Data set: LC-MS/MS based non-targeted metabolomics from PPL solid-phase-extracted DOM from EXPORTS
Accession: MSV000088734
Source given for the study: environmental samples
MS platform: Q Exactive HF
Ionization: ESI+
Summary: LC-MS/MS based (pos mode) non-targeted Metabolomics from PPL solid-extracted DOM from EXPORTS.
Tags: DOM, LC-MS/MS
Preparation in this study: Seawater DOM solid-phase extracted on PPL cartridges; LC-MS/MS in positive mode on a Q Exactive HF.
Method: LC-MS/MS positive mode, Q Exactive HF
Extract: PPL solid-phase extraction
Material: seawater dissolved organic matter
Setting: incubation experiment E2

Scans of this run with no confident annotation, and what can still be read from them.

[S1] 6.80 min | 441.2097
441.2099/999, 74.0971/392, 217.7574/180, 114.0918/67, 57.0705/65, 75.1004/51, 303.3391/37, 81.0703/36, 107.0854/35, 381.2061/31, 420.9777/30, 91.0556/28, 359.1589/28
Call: Ion formula C20H34NaO9+; adduct and structure open. This ion alone may not settle the call.

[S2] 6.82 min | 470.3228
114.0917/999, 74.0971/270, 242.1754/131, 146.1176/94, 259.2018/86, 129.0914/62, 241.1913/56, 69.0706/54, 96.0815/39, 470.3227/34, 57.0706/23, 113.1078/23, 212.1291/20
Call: Ion formula probably C24H44N3O6+.
Peak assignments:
  69.0706: C5H9+
  74.0971: C4H12N+
  114.0917: C6H12NO+
  129.0914: C7H13O2+
  146.1176: C7H16NO2+
  241.1913: C13H25N2O2+
  242.1754: C13H24NO3+
  259.2018: C13H27N2O3+
  470.3227: C24H44N3O6+ precursor

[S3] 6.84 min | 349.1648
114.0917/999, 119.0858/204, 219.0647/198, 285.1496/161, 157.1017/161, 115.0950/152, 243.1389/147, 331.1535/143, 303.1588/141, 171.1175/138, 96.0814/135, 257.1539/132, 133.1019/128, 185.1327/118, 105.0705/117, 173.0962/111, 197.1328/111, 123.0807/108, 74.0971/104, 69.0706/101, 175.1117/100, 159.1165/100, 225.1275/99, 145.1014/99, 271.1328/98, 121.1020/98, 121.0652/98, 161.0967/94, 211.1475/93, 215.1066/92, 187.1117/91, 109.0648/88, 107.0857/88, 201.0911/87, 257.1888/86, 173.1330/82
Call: Ion C19H25O6+, likely [M+H]+ of C19H24O6; structure open.
Peak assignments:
  69.0706: C5H9+
  105.0705: C8H9+
  107.0857: C8H11+
  109.0648: C7H9O+
  119.0858: C9H11+
  121.0652: C8H9O+
  121.1020: C9H13+
  123.0807: C8H11O+
  133.1019: C10H13+
  145.1014: C11H13+
  157.1017: C12H13+ loss of C7H12O6
  159.1165: C12H15+ loss of C7H10O6
  161.0967: C11H13O+ loss of C8H12O5
  171.1175: C13H15+ loss of C6H10O6
  173.0962: C12H13O+ loss of C7H12O5
  173.1330: C13H17+ loss of C6H8O6
  175.1117: C12H15O+ loss of C7H10O5
  185.1327: C14H17+ loss of C5H8O6
  187.1117: C13H15O+ loss of C6H10O5
  197.1328: C15H17+ loss of C4H8O6
  201.0911: C13H13O2+ loss of C6H12O4
  215.1066: C14H15O2+ loss of C5H10O4
  225.1275: C16H17O+ loss of C3H8O5
  243.1389: C16H19O2+ loss of C3H6O4
  257.1539: C17H21O2+ loss of C2H4O4
  271.1328: C17H19O3+ loss of C2H6O3
  285.1496: C18H21O3+ loss of CH2O2 + H2O

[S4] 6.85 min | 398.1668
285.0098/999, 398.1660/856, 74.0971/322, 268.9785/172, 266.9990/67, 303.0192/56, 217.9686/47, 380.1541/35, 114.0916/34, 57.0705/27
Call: Likely siloxane background ion.

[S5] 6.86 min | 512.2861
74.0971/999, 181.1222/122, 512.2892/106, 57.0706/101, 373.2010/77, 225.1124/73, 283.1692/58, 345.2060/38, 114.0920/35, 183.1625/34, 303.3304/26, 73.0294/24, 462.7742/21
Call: Ion formula probably C26H42NO9+. This ion alone may not settle the call.
Peak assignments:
  57.0706: C4H9+
  74.0971: C4H12N+
  181.1222: C11H17O2+
  225.1124: C12H17O4+
  512.2892: C26H42NO9+ precursor

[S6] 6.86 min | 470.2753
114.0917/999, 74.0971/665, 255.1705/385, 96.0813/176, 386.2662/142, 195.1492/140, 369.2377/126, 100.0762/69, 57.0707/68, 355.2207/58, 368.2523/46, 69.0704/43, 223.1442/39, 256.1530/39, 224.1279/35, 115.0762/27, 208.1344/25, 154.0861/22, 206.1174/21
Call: Ion formula probably C24H40NO8+. This ion alone may not settle the call.
Peak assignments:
  57.0707: C4H9+
  69.0704: C5H9+
  74.0971: C4H12N+
  96.0813: C6H10N+
  100.0762: C5H10NO+
  114.0917: C6H12NO+

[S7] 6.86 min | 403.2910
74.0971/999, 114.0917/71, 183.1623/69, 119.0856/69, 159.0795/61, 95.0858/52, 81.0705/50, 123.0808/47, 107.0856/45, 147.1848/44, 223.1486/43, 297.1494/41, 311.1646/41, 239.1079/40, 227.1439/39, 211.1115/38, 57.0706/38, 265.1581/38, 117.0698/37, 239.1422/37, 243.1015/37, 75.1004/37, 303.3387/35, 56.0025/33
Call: By mass alone: 119.0856 C9H11+, 114.0917 C6H12NO+, 95.0858 C7H11+, 81.0705 C6H9+, 74.0971 C4H12N+. Formula candidates: C19H39N4O5+ (score 0.09, explains 69%).

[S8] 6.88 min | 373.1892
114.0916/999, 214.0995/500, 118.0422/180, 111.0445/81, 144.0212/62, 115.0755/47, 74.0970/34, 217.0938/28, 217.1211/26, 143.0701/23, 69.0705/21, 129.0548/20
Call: By mass alone: 114.0916 C6H12NO+, 111.0445 C6H7O2+.
